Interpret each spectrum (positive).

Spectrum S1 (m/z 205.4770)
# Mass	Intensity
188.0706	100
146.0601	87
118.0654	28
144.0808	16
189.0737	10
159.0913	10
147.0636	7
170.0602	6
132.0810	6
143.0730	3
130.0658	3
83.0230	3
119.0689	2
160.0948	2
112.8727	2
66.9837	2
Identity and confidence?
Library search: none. Formula: undetermined. RT = 279 s

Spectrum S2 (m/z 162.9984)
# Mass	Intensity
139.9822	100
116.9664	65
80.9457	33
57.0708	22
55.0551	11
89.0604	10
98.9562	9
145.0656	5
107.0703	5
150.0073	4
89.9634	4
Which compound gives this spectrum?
Likely inorganic or metal-containing ion. Confidence 0.80. RT = 292 s

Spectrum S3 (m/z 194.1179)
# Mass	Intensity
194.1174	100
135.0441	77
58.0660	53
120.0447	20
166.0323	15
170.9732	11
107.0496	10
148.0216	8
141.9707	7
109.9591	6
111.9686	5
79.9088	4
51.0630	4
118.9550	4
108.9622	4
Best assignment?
C11H16NO2+; most likely C11H15NO2 as [M+H]+. No structure assigned. This scan alone may not settle the call. Confidence 0.80. RT = 272 s.
Peak assignments: 58.0660 C3H8N+; 107.0496 C7H7O+ loss of C4H9NO; 120.0447 C7H6NO+ loss of C4H10O; 135.0441 C8H7O2+ loss of C3H9N; 194.1174 C11H16NO2+ (precursor)
Structure candidates for C11H15NO2 [M+H]+, most likely first: Butyl 4-aminobenzoate, CCCCOC(=O)c1ccc(N)cc1 (8%); 2-phenyl-2-(propylamino)acetic acid, CCCNC(C(=O)O)c1ccccc1 (5%); something else (87%)

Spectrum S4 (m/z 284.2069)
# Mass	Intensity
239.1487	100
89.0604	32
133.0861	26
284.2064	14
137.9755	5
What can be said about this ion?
Ion formula C12H30NO6+; adduct and structure open. This scan alone may not settle the call. RT = 276 s

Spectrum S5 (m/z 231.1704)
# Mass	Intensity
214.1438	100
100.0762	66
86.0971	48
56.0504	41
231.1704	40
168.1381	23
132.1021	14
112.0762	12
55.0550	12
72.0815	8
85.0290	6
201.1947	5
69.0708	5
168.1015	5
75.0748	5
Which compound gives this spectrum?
[M+H]+ of C11H22N2O3; a weak lead is 2-(5-aminopentanoylamino)-4-methylpentanoic acid, CC(C)CC(NC(=O)CCCCN)C(=O)O or something close to it. Confidence 0.56. RT = 282 s.
Peak assignments: 55.0550 C4H7+; 56.0504 C3H6N+; 69.0708 C5H9+; 72.0815 C4H10N+; 85.0290 C4H5O2+; 86.0971 C5H12N+; 100.0762 C5H10NO+; 112.0762 C6H10NO+; 132.1021 C6H14NO2+ loss of C5H9NO; 168.1381 C10H18NO+ loss of CH5NO2; 214.1438 C11H20NO3+ loss of NH3; 231.1704 C11H23N2O3+ (precursor)
Structure candidates for C11H22N2O3 [M+H]+, most likely first: 2-(5-aminopentanoylamino)-4-methylpentanoic acid, CC(C)CC(NC(=O)CCCCN)C(=O)O (56%); something else (44%)

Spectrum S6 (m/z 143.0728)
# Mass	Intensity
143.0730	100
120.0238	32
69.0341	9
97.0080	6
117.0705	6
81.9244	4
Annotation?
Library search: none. Formula: undetermined. RT = 277 s

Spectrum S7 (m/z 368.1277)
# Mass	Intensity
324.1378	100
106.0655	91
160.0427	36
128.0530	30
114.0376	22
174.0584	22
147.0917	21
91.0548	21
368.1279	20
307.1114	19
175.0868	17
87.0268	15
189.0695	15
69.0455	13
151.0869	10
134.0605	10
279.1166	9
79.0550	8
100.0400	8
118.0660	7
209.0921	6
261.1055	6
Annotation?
[M+H]+ of C16H21N3O5S; a weak lead is CC1(C)SC(C(NC(=O)C(N)c2ccccc2)C(=O)O)NC1C(=O)O or something close to it. Confidence 0.58. RT = 275 s.
Peak assignments: 69.0455 C3H5N2+; 79.0550 C6H7+; 87.0268 C4H7S+; 91.0548 C7H7+; 100.0400 C4H6NO2+; 106.0655 C7H8N+; 114.0376 C5H8NS+; 118.0660 C8H8N+; 128.0530 C6H10NS+; 134.0605 C8H8NO+; 147.0917 C9H11N2+; 151.0869 C8H11N2O+; 160.0427 C6H10NO2S+; 174.0584 C7H12NO2S+; 175.0868 C10H11N2O+; 189.0695 C7H13N2O2S+; 209.0921 C10H13N2O3+; 279.1166 C14H19N2O2S+ loss of C2H3NO3; 307.1114 C15H19N2O3S+ loss of CH3NO2; 324.1378 C15H22N3O3S+ loss of CO2; 368.1279 C16H22N3O5S+ (precursor)
Structure candidates for C16H21N3O5S [M+H]+, most likely first: CC1(C)SC(C(NC(=O)C(N)c2ccccc2)C(=O)O)NC1C(=O)O (58%); something else (42%)

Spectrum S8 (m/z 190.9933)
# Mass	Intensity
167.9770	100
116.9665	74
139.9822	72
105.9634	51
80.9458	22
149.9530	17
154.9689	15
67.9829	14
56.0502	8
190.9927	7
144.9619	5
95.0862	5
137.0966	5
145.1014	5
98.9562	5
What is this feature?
Likely inorganic or metal-containing ion. Confidence 0.80. RT = 289 s

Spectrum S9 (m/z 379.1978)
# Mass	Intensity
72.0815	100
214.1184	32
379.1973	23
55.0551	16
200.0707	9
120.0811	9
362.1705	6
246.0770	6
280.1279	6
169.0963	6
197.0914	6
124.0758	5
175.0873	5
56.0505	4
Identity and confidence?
Likely Val-Asn-Phe, CC(C)C(N)C(=O)NC(CC(N)=O)C(=O)NC(Cc1ccccc1)C(=O)O or a close isomer (C18H26N4O5, [M+H]+). Confidence 0.77. RT = 291 s.
Peak assignments: 55.0551 C4H7+; 56.0505 C3H6N+; 72.0815 C4H10N+; 120.0811 C8H10N+; 124.0758 C7H10NO+; 175.0873 C10H11N2O+; 200.0707 C12H10NO2+; 246.0770 C13H12NO4+; 379.1973 C18H27N4O5+ (precursor)
Structure candidates for C18H26N4O5 [M+H]+, most likely first: Val-Asn-Phe, CC(C)C(N)C(=O)NC(CC(N)=O)C(=O)NC(Cc1ccccc1)C(=O)O (77%); something else (23%)

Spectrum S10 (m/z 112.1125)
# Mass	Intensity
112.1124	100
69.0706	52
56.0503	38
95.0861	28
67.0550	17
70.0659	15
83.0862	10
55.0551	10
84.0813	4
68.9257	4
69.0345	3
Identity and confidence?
C7H14N+; most likely C7H13N as [M+H]+. No structure assigned. Confidence 0.82. RT = 282 s.
Peak assignments: 55.0551 C4H7+ loss of C3H7N; 56.0503 C3H6N+ loss of C4H8; 67.0550 C5H7+ loss of C2H7N; 69.0706 C5H9+ loss of C2H5N; 70.0659 C4H8N+ loss of C3H6; 83.0862 C6H11+ loss of CH3N; 84.0813 C5H10N+ loss of C2H4; 95.0861 C7H11+ loss of NH3; 112.1124 C7H14N+ (precursor)

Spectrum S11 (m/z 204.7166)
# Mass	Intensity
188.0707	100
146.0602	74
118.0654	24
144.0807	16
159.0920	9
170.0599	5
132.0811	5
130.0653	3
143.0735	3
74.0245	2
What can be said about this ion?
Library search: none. Formula: undetermined. RT = 280 s

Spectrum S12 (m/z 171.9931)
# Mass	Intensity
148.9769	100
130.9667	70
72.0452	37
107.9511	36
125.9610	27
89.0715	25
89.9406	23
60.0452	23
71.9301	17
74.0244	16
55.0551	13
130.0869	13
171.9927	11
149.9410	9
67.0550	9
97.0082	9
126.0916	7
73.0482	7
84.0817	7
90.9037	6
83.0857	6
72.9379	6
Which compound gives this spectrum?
Likely inorganic or metal-containing ion. Confidence 0.80. RT = 284 s

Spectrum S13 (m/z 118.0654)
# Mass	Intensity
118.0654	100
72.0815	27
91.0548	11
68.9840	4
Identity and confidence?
Ion formula C8H8N+; adduct and structure open. This scan alone may not settle the call. RT = 276 s

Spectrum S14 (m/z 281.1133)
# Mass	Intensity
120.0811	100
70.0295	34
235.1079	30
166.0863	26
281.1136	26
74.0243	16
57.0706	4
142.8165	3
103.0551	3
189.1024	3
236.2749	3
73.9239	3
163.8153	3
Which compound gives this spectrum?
Tentatively beta-aspartyl-phenylalanine, NC(CC(=O)NC(Cc1ccccc1)C(=O)O)C(=O)O (C13H16N2O5, [M+H]+). Confidence 0.61. RT = 282 s.
Peak assignments: 70.0295 C3H4NO+; 74.0243 C2H4NO2+; 120.0811 C8H10N+; 166.0863 C9H12NO2+; 235.1079 C12H15N2O3+ loss of CH2O2; 281.1136 C13H17N2O5+ (precursor)
Structure candidates for C13H16N2O5 [M+H]+, most likely first: beta-aspartyl-phenylalanine, NC(CC(=O)NC(Cc1ccccc1)C(=O)O)C(=O)O (61%); Asp-Phe, NC(CC(=O)O)C(=O)NC(Cc1ccccc1)C(=O)O (5%); something else (34%)

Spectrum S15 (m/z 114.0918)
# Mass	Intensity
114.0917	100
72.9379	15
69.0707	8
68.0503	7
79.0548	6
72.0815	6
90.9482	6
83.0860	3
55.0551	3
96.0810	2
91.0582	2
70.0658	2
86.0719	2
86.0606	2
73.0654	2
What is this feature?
C6H12NO+; most likely C6H11NO as [M+H]+. No structure assigned. Confidence 0.74. RT = 285 s.
Peak assignments: 55.0551 C4H7+ loss of C2H5NO; 68.0503 C4H6N+ loss of C2H6O; 69.0707 C5H9+ loss of CH3NO; 70.0658 C4H8N+ loss of C2H4O; 72.0815 C4H10N+ loss of C2H2O; 73.0654 C4H9O+ loss of C2H3N; 79.0548 C6H7+ loss of H2O + NH3; 86.0606 C4H8NO+ loss of C2H4; 96.0810 C6H10N+ loss of H2O; 114.0917 C6H12NO+ (precursor)
Structure candidates, most likely first: Caprolactam, OC1=NCCCCC1 as [M+H]+ (33%); Aminocaproic acid, NCCCCCC(=O)O as [M+H-H2O]+ (4%); something else (63%)

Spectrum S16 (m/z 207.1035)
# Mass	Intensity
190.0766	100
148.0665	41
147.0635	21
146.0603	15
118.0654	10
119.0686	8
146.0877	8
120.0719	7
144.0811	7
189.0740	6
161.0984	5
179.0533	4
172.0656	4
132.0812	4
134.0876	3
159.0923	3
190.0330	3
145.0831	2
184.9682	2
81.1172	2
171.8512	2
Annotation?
Ion formula probably C11H13N2O2+. The selected precursor is its M+2 isotope peak. RT = 279 s

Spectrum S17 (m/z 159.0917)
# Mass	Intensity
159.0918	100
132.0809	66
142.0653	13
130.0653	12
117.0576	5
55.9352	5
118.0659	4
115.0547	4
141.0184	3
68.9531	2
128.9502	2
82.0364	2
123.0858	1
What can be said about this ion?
C10H11N2+; most likely C10H10N2 as [M+H]+. No structure assigned. Confidence 0.81. RT = 277 s.
Peak assignments: 115.0547 C9H7+ loss of CH4N2; 118.0659 C8H8N+ loss of C2H3N; 130.0653 C9H8N+ loss of CH3N; 132.0809 C9H10N+ loss of HCN; 142.0653 C10H8N+ loss of NH3; 159.0918 C10H11N2+ (precursor)
Structure candidates for C10H10N2 [M+H]+, most likely first: 1,2,3,4-tetrahydropyrrolo[2,3-b]indole, c1ccc2c3c([nH]c2c1)NCC3 (15%); something else (85%)

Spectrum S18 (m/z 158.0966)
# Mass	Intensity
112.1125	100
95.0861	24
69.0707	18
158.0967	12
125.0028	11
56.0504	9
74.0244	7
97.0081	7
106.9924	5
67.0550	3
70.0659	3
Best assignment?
Ion formula probably C11H12N+. May be an in-source fragment. Much of the strong signal is not assigned to this ion. RT = 281 s

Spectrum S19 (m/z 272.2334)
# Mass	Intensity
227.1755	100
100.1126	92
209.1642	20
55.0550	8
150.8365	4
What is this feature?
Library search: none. Ranked ion formulas (unconfirmed): C14H30N3O2+ (78% of fragment height). The first would be C14H29N3O2 as [M+H]+. Assuming C14H30N3O2+: peaks explained: 227.1755 C12H23N2O2+, 100.1126 C6H14N+, 55.0550 C4H7+. Neutral losses: C2H7N to 227.1755. RT = 287 s

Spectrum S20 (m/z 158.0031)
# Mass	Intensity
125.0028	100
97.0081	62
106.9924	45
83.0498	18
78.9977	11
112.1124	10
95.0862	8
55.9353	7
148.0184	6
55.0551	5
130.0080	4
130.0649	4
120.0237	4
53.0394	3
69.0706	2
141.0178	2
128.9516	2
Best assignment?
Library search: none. Formula: undetermined. RT = 289 s

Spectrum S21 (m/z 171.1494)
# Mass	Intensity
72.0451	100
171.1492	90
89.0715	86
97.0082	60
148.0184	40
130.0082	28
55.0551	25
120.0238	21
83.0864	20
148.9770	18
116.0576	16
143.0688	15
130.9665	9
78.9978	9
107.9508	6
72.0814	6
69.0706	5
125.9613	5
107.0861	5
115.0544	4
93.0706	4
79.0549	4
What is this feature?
C9H19N2O+; most likely C9H18N2O as [M+H]+. No structure assigned. Confidence 0.77. RT = 276 s.
Peak assignments: 55.0551 C4H7+; 69.0706 C5H9+; 72.0451 C3H6NO+ loss of C6H13N; 72.0814 C4H10N+ loss of C5H9NO; 83.0864 C6H11+ loss of C3H8N2O; 89.0715 C3H9N2O+ loss of C6H10; 107.0861 C8H11+ loss of CH8N2O; 171.1492 C9H19N2O+ (precursor)
Structure candidates for C9H18N2O [M+H]+, most likely first: 3-Cyclohexyl-1,1-dimethylurea, CN(C)C(=O)NC1CCCCC1 (42%); something else (58%)

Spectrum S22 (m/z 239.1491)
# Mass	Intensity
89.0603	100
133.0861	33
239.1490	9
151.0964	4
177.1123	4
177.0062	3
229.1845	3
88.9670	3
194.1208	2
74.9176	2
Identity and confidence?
Likely pentaethylene glycol, OCCOCCOCCOCCOCCO (C10H22O6, [M+H]+). Confidence 0.89. RT = 276 s.
Peak assignments: 89.0603 C4H9O2+ from *CCOCCO; 133.0861 C6H13O3+ from *CCOCCOCCO; 151.0964 C6H15O4+ from *OCCOCCOCCO; 177.1123 C8H17O4+ from *CCOCCOCCOCCO; 239.1490 C10H23O6+ (precursor)
Structure candidates for C10H22O6 [M+H]+, most likely first: pentaethylene glycol, OCCOCCOCCOCCOCCO (89%); something else (11%)

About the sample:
Sample origin: Mus musculus
Instrument: Q Exactive
Preparation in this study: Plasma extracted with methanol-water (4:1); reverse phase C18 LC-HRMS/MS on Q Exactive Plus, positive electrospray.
Sample metadata: method: C18 positive, Q Exactive Plus; extract: methanol-water (4:1); treatment: antibiotics; material: blood plasma; strain: C57Bl/6j; health: healthy
Study: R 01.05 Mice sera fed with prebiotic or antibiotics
